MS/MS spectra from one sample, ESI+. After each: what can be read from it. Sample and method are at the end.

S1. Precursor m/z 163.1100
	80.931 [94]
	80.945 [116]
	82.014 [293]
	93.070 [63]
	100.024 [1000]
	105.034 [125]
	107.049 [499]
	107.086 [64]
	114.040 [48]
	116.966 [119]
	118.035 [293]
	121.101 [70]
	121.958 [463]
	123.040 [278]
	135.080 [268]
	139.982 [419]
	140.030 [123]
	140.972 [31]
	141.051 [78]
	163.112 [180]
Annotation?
Small ions: 135.080 C9H11O+, 121.101 C9H13+, 107.086 C8H11+, 107.049 C7H7O+, 93.070 C7H9+. RT = 4.4 min

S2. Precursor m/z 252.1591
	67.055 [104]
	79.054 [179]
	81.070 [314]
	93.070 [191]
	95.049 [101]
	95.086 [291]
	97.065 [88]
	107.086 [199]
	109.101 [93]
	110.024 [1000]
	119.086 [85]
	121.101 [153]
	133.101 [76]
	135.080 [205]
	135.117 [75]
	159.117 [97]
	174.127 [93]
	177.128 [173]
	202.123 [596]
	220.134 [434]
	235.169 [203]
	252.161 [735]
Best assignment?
Tentative composition C14H22NO3+. This spectrum alone may not be enough to confirm it. Confidence 0.65. RT = 4.5 min.
Peak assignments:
  m/z 252.161 C14H22NO3+ (precursor)
  m/z 220.134 C13H18NO2+
  m/z 202.123 C13H16NO+
  m/z 177.128 C12H17O+
  m/z 174.127 C12H16N+
  m/z 159.117 C12H15+
  m/z 135.117 C10H15+
  m/z 135.080 C9H11O+
  m/z 133.101 C10H13+
  m/z 121.101 C9H13+
  m/z 119.086 C9H11+
  m/z 110.024 C5H4NO2+
  m/z 109.101 C8H13+
  m/z 107.086 C8H11+
  m/z 97.065 C6H9O+
  m/z 95.086 C7H11+
  m/z 95.049 C6H7O+
  m/z 93.070 C7H9+
  m/z 81.070 C6H9+
  m/z 79.054 C6H7+
  m/z 67.055 C5H7+

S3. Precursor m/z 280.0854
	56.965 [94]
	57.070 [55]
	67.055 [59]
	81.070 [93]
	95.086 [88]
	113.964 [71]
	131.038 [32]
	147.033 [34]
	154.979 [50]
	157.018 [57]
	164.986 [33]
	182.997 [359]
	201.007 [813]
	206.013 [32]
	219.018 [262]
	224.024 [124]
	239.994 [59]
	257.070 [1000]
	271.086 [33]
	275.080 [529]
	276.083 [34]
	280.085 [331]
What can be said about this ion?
Reads as metal adduct ion. Confidence 0.61. RT = 4.4 min

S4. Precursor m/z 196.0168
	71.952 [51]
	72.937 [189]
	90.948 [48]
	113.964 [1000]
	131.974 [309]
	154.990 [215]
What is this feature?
Reads as inorganic or metal-containing ion. Confidence 0.80. RT = 4.5 min

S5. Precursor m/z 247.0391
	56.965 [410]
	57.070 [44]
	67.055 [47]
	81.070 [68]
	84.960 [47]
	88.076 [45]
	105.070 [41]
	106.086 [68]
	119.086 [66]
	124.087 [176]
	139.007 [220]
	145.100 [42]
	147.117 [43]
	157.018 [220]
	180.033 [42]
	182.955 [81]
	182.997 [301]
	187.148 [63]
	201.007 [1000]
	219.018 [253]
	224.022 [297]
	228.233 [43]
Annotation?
Small ions: 81.070 C6H9+. RT = 4.4 min

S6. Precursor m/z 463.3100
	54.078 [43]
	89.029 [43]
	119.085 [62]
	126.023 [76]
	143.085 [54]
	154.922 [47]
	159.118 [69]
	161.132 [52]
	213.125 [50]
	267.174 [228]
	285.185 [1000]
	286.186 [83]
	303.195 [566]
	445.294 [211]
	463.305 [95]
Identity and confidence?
Small ions: 161.132 C12H17+, 143.085 C11H11+, 119.085 C9H11+. RT = 4.5 min

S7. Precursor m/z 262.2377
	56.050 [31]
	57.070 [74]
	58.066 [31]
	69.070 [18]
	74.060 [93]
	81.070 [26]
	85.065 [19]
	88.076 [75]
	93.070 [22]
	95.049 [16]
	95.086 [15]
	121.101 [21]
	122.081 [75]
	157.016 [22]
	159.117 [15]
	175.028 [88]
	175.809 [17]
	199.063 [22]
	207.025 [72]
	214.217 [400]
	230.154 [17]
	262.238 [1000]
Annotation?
Tentatively N,N-bis(2-hydroxyethyl)decan-1-amine oxide, CCCCCCCCCC[N+]([O-])(CCO)CCO or a related isomer (C14H31NO3, [M+H]+). Confidence 0.61. RT = 4.4 min.
Possible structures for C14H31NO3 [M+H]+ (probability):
  N,N-bis(2-hydroxyethyl)decan-1-amine oxide, CCCCCCCCCC[N+]([O-])(CCO)CCO (61%)
  something else (39%)
Peak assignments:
  m/z 262.238 C14H32NO3+ (precursor)
  m/z 214.217 C13H28NO+
  m/z 122.081 C4H12NO3+
  m/z 121.101 C9H13+
  m/z 93.070 C7H9+
  m/z 88.076 C4H10NO+
  m/z 85.065 C5H9O+
  m/z 81.070 C6H9+
  m/z 74.060 C3H8NO+
  m/z 69.070 C5H9+
  m/z 58.066 C3H8N+
  m/z 57.070 C4H9+
  m/z 56.050 C3H6N+

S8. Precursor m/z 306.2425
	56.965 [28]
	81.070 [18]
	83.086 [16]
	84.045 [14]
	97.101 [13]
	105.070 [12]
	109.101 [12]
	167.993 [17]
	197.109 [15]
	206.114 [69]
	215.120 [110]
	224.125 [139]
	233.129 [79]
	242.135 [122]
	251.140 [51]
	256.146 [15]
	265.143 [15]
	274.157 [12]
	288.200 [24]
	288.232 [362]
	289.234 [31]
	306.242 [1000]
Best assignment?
Tentative composition C19H32NO2+. RT = 4.5 min

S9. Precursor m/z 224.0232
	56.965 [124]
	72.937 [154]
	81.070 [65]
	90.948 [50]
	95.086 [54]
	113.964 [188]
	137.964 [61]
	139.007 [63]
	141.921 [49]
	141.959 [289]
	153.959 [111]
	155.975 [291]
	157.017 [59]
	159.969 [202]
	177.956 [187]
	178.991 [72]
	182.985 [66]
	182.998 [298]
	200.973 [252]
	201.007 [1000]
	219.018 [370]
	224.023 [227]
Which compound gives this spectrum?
Reads as inorganic or metal-containing ion. This scan alone may not settle the call. Confidence 0.78. RT = 4.4 min

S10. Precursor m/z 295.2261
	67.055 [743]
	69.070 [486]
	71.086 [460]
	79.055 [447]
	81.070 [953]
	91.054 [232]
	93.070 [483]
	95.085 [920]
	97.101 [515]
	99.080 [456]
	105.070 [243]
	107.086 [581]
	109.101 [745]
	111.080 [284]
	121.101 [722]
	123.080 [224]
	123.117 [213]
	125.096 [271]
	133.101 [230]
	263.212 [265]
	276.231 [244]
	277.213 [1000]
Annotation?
Ion formula C18H31O3+; adduct and structure open. Confidence 1.00. RT = 4.4 min.
Peak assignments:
  m/z 133.101 C10H13+
  m/z 125.096 C8H13O+
  m/z 123.117 C9H15+
  m/z 123.080 C8H11O+
  m/z 121.101 C9H13+
  m/z 111.080 C7H11O+
  m/z 109.101 C8H13+
  m/z 107.086 C8H11+
  m/z 105.070 C8H9+
  m/z 99.080 C6H11O+
  m/z 97.101 C7H13+
  m/z 95.085 C7H11+
  m/z 93.070 C7H9+
  m/z 91.054 C7H7+
  m/z 81.070 C6H9+
  m/z 79.055 C6H7+
  m/z 71.086 C5H11+
  m/z 69.070 C5H9+
  m/z 67.055 C5H7+

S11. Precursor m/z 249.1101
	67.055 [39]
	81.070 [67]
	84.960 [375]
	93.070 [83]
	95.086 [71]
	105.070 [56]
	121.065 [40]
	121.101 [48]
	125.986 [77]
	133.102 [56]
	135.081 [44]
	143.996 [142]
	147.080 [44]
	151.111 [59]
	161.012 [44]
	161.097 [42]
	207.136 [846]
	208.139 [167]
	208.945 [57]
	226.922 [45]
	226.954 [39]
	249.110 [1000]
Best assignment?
Small ions: 135.081 C9H11O+, 133.102 C10H13+, 121.101 C9H13+, 105.070 C8H9+, 95.086 C7H11+, 93.070 C7H9+, 81.070 C6H9+. RT = 4.4 min

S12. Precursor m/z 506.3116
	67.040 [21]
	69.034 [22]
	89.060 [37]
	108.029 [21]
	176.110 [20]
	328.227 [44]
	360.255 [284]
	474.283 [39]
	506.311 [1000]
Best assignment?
C28H44NO7+; most likely C28H43NO7 as [M+H]+. No structure assigned. RT = 4.5 min

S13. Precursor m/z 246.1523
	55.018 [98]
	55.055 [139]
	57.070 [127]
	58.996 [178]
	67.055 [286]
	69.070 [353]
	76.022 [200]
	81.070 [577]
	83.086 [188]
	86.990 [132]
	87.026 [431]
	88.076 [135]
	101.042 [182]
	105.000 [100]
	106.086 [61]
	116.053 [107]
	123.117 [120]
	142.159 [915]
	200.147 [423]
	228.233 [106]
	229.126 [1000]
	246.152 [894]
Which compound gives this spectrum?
Likely 2-octyl-1,3-thiazolidine-4-carboxylic acid, CCCCCCCCC1NC(C(=O)O)CS1 (C12H23NO2S, [M+H]+). Class: Carboxylic acids and derivatives. Confidence 0.70. RT = 4.4 min.
Possible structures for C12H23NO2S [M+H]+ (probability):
  2-octyl-1,3-thiazolidine-4-carboxylic acid, CCCCCCCCC1NC(C(=O)O)CS1 (70%)
  something else (30%)
Peak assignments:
  m/z 246.152 C12H24NO2S+ (precursor)
  m/z 229.126 C12H21O2S+
  m/z 200.147 C11H22NS+
  m/z 142.159 C9H20N+
  m/z 123.117 C9H15+
  m/z 116.053 C5H10NS+
  m/z 106.086 C4H12NO2+
  m/z 105.000 C3H5O2S+
  m/z 101.042 C5H9S+
  m/z 88.076 C4H10NO+
  m/z 87.026 C4H7S+
  m/z 86.990 C3H3OS+
  m/z 83.086 C6H11+
  m/z 81.070 C6H9+
  m/z 76.022 C2H6NS+
  m/z 69.070 C5H9+
  m/z 67.055 C5H7+
  m/z 58.996 C2H3S+
  m/z 57.070 C4H9+ (*CCCC)
  m/z 55.055 C4H7+
  m/z 55.018 C3H3O+

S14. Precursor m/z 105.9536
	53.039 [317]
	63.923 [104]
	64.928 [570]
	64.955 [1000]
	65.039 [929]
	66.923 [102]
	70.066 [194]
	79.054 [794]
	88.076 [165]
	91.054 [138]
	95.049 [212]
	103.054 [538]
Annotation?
Reads as inorganic or metal-containing ion. This scan alone may not settle the call. Confidence 0.78. RT = 4.5 min

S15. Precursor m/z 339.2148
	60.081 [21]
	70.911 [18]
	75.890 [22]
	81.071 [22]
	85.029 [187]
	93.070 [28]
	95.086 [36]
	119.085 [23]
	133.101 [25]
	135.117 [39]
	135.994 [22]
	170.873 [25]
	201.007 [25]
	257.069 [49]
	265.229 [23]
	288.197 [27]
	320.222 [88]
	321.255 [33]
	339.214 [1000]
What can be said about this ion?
Small ions: 135.117 C10H15+, 133.101 C10H13+, 119.085 C9H11+, 95.086 C7H11+, 93.070 C7H9+, 85.029 C4H5O2+, 60.081 C3H10N+. Possible markers: 85.029 (the acylcarnitine marker). RT = 4.4 min

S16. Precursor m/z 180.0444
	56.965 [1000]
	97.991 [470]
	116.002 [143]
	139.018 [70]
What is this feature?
Probably not a sample metabolite as such: calcium adduct ion, CaC6H10N3O+. Confidence 0.94. RT = 4.5 min

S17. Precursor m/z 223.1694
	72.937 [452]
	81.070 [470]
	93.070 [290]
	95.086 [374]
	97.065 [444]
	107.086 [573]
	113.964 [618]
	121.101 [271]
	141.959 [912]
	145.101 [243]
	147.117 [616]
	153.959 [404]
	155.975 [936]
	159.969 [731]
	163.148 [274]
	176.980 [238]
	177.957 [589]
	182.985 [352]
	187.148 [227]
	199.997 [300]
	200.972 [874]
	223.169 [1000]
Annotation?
Tentative composition C14H23O2+. Some main peaks are unassigned, so the spectrum may be mixed. RT = 4.5 min

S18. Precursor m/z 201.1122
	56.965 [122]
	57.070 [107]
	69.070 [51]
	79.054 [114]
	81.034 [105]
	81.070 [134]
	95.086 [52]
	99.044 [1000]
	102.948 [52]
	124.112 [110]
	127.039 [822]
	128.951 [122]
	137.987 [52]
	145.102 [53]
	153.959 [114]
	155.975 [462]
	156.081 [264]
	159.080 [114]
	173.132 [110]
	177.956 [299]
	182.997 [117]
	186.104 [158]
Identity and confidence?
C10H17O4+; most likely C10H16O4 as [M+H]+. No structure assigned. Confidence 0.77. RT = 4.4 min.
Peak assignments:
  m/z 127.039 C6H7O3+
  m/z 99.044 C5H7O2+
  m/z 95.086 C7H11+
  m/z 81.070 C6H9+
  m/z 81.034 C5H5O+
  m/z 79.054 C6H7+
  m/z 69.070 C5H9+
  m/z 57.070 C4H9+

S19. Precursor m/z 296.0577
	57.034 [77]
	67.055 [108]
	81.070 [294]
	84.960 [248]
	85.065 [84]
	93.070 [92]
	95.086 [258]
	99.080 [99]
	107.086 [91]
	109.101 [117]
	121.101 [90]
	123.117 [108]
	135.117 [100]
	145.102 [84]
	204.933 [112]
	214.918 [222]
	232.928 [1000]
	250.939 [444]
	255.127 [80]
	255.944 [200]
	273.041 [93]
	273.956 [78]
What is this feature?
Reads as inorganic or metal-containing ion. Confidence 0.80. RT = 4.5 min

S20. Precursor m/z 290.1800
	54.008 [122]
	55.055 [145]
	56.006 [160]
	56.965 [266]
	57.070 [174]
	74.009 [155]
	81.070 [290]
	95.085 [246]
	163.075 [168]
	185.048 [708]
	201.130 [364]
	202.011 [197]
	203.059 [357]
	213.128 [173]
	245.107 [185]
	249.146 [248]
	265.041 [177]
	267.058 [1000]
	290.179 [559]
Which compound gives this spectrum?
Small ions: 95.085 C7H11+, 81.070 C6H9+, 57.070 C4H9+, 55.055 C4H7+. RT = 4.4 min

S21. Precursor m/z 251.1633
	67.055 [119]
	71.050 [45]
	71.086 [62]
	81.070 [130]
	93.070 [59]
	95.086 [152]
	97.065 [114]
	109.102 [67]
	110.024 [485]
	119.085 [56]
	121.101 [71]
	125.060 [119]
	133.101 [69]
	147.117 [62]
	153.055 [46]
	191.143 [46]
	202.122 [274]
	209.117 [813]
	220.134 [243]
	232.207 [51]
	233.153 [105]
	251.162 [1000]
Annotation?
Mass differences fit H2O to 233.153, C3H6 to 209.117. Small ions: 153.055 C8H9O3+, 147.117 C11H15+, 133.101 C10H13+, 125.060 C7H9O2+, 121.101 C9H13+, 119.085 C9H11+, 109.102 C8H13+, 97.065 C6H9O+, 95.086 C7H11+, 93.070 C7H9+, 81.070 C6H9+, 71.086 C5H11+, 71.050 C4H7O+, 67.055 C5H7+. RT = 4.5 min

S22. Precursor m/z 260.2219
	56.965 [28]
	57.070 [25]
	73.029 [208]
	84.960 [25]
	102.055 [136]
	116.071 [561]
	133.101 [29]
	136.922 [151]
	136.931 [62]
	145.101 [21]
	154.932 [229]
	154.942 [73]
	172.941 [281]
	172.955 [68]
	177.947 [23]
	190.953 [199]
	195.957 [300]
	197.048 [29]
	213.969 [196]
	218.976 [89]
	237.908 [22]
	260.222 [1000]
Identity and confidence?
[M+H]+ of C14H29NO3; probably CCCCCCCCCCNC(C(=O)O)C(C)O or a near isomer. RT = 4.5 min

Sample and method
Organism or sample type: Mus musculus
Instrument: Q Exactive
Treatment: sleep deprivation
Strain: C57BL/6N
Extract: methanol-water (4:1)
Method: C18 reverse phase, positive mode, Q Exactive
Material: serum
Study: ONR Primary - plasma
